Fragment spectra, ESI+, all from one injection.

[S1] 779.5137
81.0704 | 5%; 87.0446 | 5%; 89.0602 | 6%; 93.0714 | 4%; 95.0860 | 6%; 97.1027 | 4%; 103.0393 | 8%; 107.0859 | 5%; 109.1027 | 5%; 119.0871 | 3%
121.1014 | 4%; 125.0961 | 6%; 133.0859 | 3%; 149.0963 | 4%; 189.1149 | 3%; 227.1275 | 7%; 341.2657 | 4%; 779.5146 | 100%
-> Small ions: 149.0963 C10H13O+, 133.0859 C6H13O3+, 121.1014 C9H13+, 107.0859 C8H11+, 103.0393 C4H7O3+, 95.0860 C7H11+, 89.0602 C4H9O2+, 87.0446 C4H7O2+, 81.0704 C6H9+. Commonly read as 133.0859 (polyethylene glycol unit), 89.0602 (polyethylene glycol unit), though other structures fit. RT = 322 s

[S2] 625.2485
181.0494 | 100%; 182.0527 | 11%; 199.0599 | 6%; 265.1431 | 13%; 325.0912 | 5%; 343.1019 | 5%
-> [M+H]+ of C30H40O14; a weak lead is COc1cc(C(=O)OCC2OC(OC3CC4(C)COC(C)(C3)C4(O)C=CC(C)=CC(=O)O)C(O)C(O)C2O)cc(OC)c1O or something close to it. Class: Tannins. (p = 0.64). RT = 182 s.
Possible structures for C30H40O14 [M+H]+ (probability): COc1cc(C(=O)OCC2OC(OC3CC4(C)COC(C)(C3)C4(O)C=CC(C)=CC(=O)O)C(O)C(O)C2O)cc(OC)c1O (0.64); something else (0.36)
Assigned peaks: m/z 181.0494 C9H9O4+; m/z 199.0599 C9H11O5+; m/z 265.1431 C15H21O4+; m/z 325.0912 C15H17O8+; m/z 343.1019 C15H19O9+

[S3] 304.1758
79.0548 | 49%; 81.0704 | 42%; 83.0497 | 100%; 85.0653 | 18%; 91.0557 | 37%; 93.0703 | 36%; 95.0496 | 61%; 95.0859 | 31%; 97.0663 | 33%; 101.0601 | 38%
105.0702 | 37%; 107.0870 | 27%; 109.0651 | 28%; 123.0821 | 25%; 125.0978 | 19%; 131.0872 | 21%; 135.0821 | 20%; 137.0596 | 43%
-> Small ions: 109.0651 C7H9O+, 101.0601 C5H9O2+, 95.0859 C7H11+, 95.0496 C6H7O+, 93.0703 C7H9+, 85.0653 C5H9O+, 83.0497 C5H7O+, 81.0704 C6H9+. RT = 206 s

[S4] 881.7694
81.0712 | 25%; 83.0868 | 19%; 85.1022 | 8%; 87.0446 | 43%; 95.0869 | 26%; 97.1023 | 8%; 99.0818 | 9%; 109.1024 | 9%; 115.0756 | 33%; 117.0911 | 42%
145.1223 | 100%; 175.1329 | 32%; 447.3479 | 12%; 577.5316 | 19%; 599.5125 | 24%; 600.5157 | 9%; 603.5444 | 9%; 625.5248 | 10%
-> Small ions: 145.1223 C8H17O2+, 117.0911 C6H13O2+, 115.0756 C6H11O2+, 87.0446 C4H7O2+. RT = 439 s

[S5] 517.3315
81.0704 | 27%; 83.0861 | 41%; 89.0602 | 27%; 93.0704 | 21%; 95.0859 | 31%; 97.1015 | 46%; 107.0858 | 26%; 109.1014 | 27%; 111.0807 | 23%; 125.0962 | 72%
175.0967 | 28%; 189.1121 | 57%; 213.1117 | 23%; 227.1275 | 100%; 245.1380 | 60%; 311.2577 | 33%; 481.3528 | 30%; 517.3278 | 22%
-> Small ions: 111.0807 C7H11O+, 109.1014 C8H13+, 107.0858 C8H11+, 97.1015 C7H13+, 95.0859 C7H11+, 93.0704 C7H9+, 89.0602 C4H9O2+, 83.0861 C6H11+, 81.0704 C6H9+. Commonly read as 89.0602 (polyethylene glycol unit), though other structures fit. RT = 319 s

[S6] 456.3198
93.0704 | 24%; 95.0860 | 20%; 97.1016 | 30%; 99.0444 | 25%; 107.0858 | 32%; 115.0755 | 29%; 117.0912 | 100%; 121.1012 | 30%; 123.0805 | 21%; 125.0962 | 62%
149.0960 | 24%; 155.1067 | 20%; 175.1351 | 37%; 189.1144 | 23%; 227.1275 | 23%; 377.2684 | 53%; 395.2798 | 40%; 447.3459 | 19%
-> Small ions: 155.1067 C9H15O2+, 149.0960 C10H13O+, 121.1012 C9H13+, 117.0912 C6H13O2+, 115.0755 C6H11O2+, 107.0858 C8H11+, 99.0444 C5H7O2+, 97.1016 C7H13+, 95.0860 C7H11+, 93.0704 C7H9+. RT = 248 s

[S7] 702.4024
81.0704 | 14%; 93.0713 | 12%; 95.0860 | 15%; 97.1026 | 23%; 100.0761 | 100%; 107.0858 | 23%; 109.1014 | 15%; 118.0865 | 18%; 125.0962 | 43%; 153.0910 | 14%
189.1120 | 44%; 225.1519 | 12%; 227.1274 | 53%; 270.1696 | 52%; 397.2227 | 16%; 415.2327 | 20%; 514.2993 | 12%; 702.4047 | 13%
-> Small ions: 118.0865 C5H12NO2+, 109.1014 C8H13+, 107.0858 C8H11+, 100.0761 C5H10NO+, 95.0860 C7H11+, 81.0704 C6H9+. RT = 302 s

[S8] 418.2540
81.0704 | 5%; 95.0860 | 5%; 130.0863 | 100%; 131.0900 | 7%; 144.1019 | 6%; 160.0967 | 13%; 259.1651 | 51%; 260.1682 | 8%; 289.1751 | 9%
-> Small ions: 160.0967 C7H14NO3+, 144.1019 C7H14NO2+, 130.0863 C6H12NO2+, 95.0860 C7H11+. Candidate ion formulas, none certain: C19H36N3O7+ 0.32. RT = 317 s

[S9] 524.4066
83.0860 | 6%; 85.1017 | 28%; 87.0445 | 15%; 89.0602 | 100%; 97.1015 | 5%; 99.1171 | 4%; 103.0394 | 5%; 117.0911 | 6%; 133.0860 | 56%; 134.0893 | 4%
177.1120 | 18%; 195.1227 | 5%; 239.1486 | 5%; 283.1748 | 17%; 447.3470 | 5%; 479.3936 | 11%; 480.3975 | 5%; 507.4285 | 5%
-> Small ions: 133.0860 C6H13O3+, 117.0911 C6H13O2+, 103.0394 C4H7O3+, 89.0602 C4H9O2+, 87.0445 C4H7O2+, 85.1017 C6H13+, 83.0860 C6H11+. Commonly read as 133.0860 (polyethylene glycol unit), 89.0602 (polyethylene glycol unit), though other structures fit. Candidate ion formulas, none certain: C27H59NO6P+ 0.48. RT = 353 s

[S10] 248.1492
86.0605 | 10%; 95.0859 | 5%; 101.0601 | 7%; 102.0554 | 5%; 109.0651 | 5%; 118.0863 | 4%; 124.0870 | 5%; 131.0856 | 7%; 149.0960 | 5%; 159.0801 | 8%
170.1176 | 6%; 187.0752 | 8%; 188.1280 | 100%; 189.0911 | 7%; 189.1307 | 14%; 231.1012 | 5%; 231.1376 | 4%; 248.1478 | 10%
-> Tentative composition C11H22NO5+. (p = 0.59). RT = 120 s.
Assigned peaks: m/z 86.0605 C4H8NO+; m/z 95.0859 C7H11+; m/z 101.0601 C5H9O2+; m/z 102.0554 C4H8NO2+; m/z 109.0651 C7H9O+; m/z 118.0863 C5H12NO2+; m/z 131.0856 C10H11+; m/z 149.0960 C10H13O+ loss of CH9NO4; m/z 159.0801 C11H11O+ loss of H11NO4; m/z 170.1176 C9H16NO2+ loss of C2H6O3; m/z 188.1280 C9H18NO3+ loss of C2H4O2; m/z 248.1478 C11H22NO5+ (precursor)

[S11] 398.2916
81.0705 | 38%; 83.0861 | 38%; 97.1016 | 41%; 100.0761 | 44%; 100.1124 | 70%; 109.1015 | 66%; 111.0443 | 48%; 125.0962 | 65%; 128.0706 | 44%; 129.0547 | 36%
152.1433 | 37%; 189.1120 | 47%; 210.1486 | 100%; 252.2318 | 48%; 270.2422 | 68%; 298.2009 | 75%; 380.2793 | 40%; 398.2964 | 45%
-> Small ions: 152.1433 C10H18N+, 129.0547 C6H9O3+, 128.0706 C6H10NO2+, 111.0443 C6H7O2+, 109.1015 C8H13+, 100.1124 C6H14N+, 100.0761 C5H10NO+, 97.1016 C7H13+, 83.0861 C6H11+. RT = 297 s

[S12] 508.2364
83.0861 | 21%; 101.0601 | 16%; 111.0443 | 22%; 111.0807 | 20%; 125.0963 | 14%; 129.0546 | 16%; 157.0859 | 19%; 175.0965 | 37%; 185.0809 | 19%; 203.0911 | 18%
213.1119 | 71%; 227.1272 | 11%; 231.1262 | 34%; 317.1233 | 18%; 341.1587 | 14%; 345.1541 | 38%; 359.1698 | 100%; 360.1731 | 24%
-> Small ions: 157.0859 C8H13O3+, 129.0546 C6H9O3+, 111.0807 C7H11O+, 111.0443 C6H7O2+, 101.0601 C5H9O2+, 83.0861 C6H11+. RT = 217 s

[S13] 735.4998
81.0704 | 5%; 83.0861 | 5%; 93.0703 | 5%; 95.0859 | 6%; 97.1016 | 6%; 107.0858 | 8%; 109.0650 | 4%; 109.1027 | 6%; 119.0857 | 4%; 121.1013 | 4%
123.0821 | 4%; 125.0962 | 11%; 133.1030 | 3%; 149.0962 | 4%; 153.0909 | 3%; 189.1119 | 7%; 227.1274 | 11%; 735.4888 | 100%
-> Small ions: 149.0962 C10H13O+, 121.1013 C9H13+, 119.0857 C9H11+, 109.0650 C7H9O+, 107.0858 C8H11+, 97.1016 C7H13+, 95.0859 C7H11+, 93.0703 C7H9+, 83.0861 C6H11+, 81.0704 C6H9+. Candidate ion formulas, none certain: C37H71N2O12+ 0.42. RT = 307 s

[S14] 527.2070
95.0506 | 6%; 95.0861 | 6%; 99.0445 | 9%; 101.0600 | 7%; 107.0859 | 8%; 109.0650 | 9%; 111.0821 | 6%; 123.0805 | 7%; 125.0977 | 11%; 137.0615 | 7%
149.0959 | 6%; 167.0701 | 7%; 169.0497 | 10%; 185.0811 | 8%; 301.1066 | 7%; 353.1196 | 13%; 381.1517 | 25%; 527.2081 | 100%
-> Small ions: 169.0497 C8H9O4+, 149.0959 C10H13O+, 109.0650 C7H9O+, 107.0859 C8H11+, 101.0600 C5H9O2+, 99.0445 C5H7O2+, 95.0861 C7H11+. RT = 225 s

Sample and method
Listed for the study as a whole: Homo sapiens, environmental samples
Acquired on: Orbitrap (Q-Exactive)
Preparation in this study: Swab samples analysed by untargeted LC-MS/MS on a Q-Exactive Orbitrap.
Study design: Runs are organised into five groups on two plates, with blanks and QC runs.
Material: swab
